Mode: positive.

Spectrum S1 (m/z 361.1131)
strong (>30%): 137.0235 [C7H5O3+]
medium (5-30%): 220.0606 [C11H10NO4+] 74.0599 [C3H8NO+] 211.1189 81.0449 [C4H5N2+] 124.0511 [C5H6N3O+] 231.0450 130.0657 [C9H8N+] 279.0757 95.0599 [C5H7N2+] 192.0654 [C10H10NO3+] 138.0269 188.0714 [C11H10NO2+] 253.0829 [C11H13N2O5+]
weak (<5%): 213.0334 194.0443 [C9H8NO4+] 146.0596 [C9H8NO+] 305.0563 359.1545 358.1467 210.0756 209.0708
Interpretation: Tentative composition C16H17N4O6+. Estimated probability 0.63. Eluted at 9.1 min.

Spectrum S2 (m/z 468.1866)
strong (>30%): 211.1196 [C9H15N4O2+] 319.1038 [C14H15N4O5+] 144.0446 [C9H6NO+]
medium (5-30%): 436.1616 [C22H22N5O5+ (loss of CH4O)] 450.1779 [C23H24N5O5+ (loss of H2O)] 258.0774 128.0817 [C5H10N3O+] 226.0508 [C13H8NO3+] 95.0605 [C5H7N2+] 237.0983 [C10H13N4O3+] 130.0647 [C9H8N+] 198.0551 [C12H8NO2+] 418.1497 309.0412 [C17H9O6+] 212.1215 334.1880 110.0711 [C5H8N3+] 309.0874 [C17H13N2O4+] 333.1196 [C15H17N4O5+] 468.1873 [C23H26N5O6+ precursor] 323.1028 [C18H15N2O4+] 231.0449
Interpretation: C23H26N5O6+; most likely C23H25N5O6 as [M+H]+. No structure assigned. Estimated probability 0.90. Eluted at 9.2 min.

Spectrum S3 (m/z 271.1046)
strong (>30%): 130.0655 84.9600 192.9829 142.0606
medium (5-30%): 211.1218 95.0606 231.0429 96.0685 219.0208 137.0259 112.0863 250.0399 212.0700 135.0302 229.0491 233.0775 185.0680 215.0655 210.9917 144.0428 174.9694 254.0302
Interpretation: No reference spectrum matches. No formula scored well. Small ions: 135.0302 C5H3N4O+, 130.0655 C9H8N+, 95.0606 C5H7N2+. Eluted at 9.2 min.

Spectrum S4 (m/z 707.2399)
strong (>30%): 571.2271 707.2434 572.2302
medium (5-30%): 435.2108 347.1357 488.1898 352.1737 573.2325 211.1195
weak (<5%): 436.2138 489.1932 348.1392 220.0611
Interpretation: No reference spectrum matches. Formula candidates: C32H43N4O10S2+ 0.11. Eluted at 9.3 min.

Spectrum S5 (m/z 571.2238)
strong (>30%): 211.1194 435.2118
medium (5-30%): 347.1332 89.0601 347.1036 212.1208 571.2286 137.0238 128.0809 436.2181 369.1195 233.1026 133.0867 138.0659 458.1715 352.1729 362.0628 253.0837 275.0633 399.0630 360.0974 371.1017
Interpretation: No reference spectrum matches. No formula scored well. Small ions: 138.0659 C6H8N3O+, 133.0867 C6H13O3+, 89.0601 C4H9O2+. Eluted at 9.4 min.

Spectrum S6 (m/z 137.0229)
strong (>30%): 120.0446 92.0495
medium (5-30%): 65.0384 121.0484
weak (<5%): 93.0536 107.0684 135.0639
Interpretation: Tentative composition C7H5O3+. Some main peaks are unassigned, so the spectrum may be mixed. Eluted at 9.4 min.

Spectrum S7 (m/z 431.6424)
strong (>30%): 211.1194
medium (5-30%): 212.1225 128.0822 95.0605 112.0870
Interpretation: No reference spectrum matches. No formula scored well. Small ions: 128.0822 C5H10N3O+, 112.0870 C5H10N3+, 95.0605 C5H7N2+. Eluted at 9.5 min.

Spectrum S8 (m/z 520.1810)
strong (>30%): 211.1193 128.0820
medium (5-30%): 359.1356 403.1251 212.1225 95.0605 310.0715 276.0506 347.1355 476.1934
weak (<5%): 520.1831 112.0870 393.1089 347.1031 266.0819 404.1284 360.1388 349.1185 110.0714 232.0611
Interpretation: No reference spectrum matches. Formula candidates: C26H26N5O7+ 0.26. Small ions: 128.0820 C5H10N3O+, 95.0605 C5H7N2+. Eluted at 9.6 min.

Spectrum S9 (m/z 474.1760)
strong (>30%): 347.1034 [C20H15N2O4+] 264.0659 [C16H10NO3+] 239.0793 [C11H13NO5+•] 211.1196 [C9H15N4O2+] 319.1081 [C19H15N2O3+]
medium (5-30%): 282.0764 [C16H12NO4+] 348.1073 265.0689 128.0828 [C5H10N3O+] 240.0836 320.1116 357.1192 [C17H17N4O5+] 95.0599 [C5H7N2+] 212.1234 263.0827 [C16H11N2O2+] 258.0734
weak (<5%): 358.1228 208.0770 112.0863 144.0449 110.0714 349.1083
Interpretation: C25H24N5O5+; most likely C25H23N5O5 as [M+H]+. No structure assigned. Estimated probability 0.72. Eluted at 9.7 min.

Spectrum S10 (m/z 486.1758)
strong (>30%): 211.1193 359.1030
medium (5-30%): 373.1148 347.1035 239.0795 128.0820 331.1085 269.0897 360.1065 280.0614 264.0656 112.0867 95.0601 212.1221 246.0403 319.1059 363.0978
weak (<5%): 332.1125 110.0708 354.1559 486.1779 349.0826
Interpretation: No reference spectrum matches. No formula scored well. Small ions: 128.0820 C5H10N3O+, 112.0867 C5H10N3+, 95.0601 C5H7N2+. Eluted at 9.7 min.

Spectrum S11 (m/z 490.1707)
strong (>30%): 211.1194 [C9H15N4O2+] 373.1149 [C17H17N4O6+] 128.0820 [C5H10N3O+]
medium (5-30%): 280.0610 [C16H10NO4+] 246.0402 [C12H8NO5+] 212.1225 95.0605 [C5H7N2+] 363.0982 [C20H15N2O5+] 374.1181 490.1730 [C25H24N5O6+ precursor] 112.0871 [C5H10N3+]
weak (<5%): 110.0714 364.1017 335.1032 138.0667
Interpretation: C25H24N5O6+; most likely C25H23N5O6 as [M+H]+. No structure assigned. Estimated probability 0.89. Eluted at 9.9 min.

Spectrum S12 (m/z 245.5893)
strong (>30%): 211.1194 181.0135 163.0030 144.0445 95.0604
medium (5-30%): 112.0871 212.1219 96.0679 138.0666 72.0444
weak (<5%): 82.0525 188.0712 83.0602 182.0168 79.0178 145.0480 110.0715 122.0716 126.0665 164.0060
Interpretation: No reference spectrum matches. No formula scored well. Eluted at 10.0 min.

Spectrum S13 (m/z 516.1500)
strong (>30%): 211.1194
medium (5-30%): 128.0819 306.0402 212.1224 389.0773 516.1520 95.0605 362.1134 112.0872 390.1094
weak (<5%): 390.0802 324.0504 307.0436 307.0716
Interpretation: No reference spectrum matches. No formula scored well. Small ions: 128.0819 C5H10N3O+, 112.0872 C5H10N3+, 95.0605 C5H7N2+. Eluted at 10.0 min.

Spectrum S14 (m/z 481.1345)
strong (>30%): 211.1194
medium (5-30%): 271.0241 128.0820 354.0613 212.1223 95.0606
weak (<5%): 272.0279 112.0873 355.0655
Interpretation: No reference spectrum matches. No formula scored well. Small ions: 128.0820 C5H10N3O+, 95.0606 C5H7N2+. Eluted at 10.1 min.

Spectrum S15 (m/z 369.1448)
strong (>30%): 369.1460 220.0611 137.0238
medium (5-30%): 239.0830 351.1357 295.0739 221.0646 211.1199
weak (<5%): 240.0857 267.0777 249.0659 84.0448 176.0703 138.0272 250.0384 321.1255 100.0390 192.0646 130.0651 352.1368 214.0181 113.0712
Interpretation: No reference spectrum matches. No formula scored well. Neutral losses: H2O to 351.1357. Small ions: 84.0448 C4H6NO+. Eluted at 10.1 min.

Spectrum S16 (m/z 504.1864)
strong (>30%): 359.1032 [C21H15N2O4+]
medium (5-30%): 360.1064 211.1192 [C9H15N4O2+] 331.1081 [C20H15N2O3+] 376.1063 347.1355 [C16H19N4O5+] 277.0740
weak (<5%): 377.1122 486.1774 [C26H24N5O5+ (loss of H2O)] 361.1096 128.0820 332.1113
Interpretation: Tentative composition C26H26N5O6+. Estimated probability 0.68. Eluted at 10.1 min.

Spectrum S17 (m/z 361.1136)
strong (>30%): 137.0235 [C7H5O3+]
medium (5-30%): 74.0602 [C3H8NO+] 220.0606 [C11H10NO4+] 211.1196 81.0447 [C4H5N2+] 303.1386 124.0511 [C5H6N3O+] 192.0664 [C10H10NO3+] 210.0759 [C10H12NO4+] 194.0447 [C9H8NO4+] 138.0277 130.0650 [C9H8N+]
weak (<5%): 185.0719 [C11H9N2O+] 253.0836 237.0858 159.0604 95.0606 191.0464 201.0697 164.0466 126.0662 145.0861
Interpretation: Tentative composition C16H17N4O6+. Estimated probability 0.63. Eluted at 10.2 min.

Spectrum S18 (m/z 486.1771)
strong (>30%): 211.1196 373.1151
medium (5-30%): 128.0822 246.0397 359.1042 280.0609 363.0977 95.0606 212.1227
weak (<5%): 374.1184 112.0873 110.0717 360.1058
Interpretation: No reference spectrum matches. No formula scored well. Small ions: 128.0822 C5H10N3O+, 95.0606 C5H7N2+. Eluted at 10.2 min.

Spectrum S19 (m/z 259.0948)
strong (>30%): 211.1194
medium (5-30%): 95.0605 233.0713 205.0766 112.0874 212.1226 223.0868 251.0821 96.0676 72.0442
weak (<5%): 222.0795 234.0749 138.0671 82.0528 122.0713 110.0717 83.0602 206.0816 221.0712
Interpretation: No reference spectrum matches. Formula candidates: C10H16ClN4O2+ 0.14. Small ions: 112.0874 C5H10N3+, 95.0605 C5H7N2+, 72.0442 C3H6NO+. Eluted at 10.3 min.

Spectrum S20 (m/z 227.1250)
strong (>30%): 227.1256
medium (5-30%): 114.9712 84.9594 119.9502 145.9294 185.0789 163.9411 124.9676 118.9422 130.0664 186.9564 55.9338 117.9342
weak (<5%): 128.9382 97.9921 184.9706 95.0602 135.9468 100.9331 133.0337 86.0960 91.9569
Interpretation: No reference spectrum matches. No formula scored well. Neutral losses: C3H6 to 185.0789. Small ions: 95.0602 C5H7N2+, 86.0960 C5H12N+. Eluted at 10.5 min.

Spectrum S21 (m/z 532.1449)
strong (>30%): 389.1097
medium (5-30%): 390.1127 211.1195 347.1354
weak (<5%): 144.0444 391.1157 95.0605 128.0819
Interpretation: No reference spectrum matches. No formula scored well. Eluted at 10.5 min.

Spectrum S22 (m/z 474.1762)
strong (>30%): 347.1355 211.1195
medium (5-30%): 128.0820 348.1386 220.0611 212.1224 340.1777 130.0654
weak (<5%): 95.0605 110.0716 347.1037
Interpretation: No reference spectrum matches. Formula candidates: C25H24N5O5+ 0.19. Small ions: 130.0654 C9H8N+, 128.0820 C5H10N3O+. Eluted at 10.6 min.

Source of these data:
Species: Pseudomonas putida
MS platform: maXis
Preparation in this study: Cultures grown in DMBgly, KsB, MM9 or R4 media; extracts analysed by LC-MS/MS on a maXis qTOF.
Medium: DMBgly
Strain: BW11M1
Project: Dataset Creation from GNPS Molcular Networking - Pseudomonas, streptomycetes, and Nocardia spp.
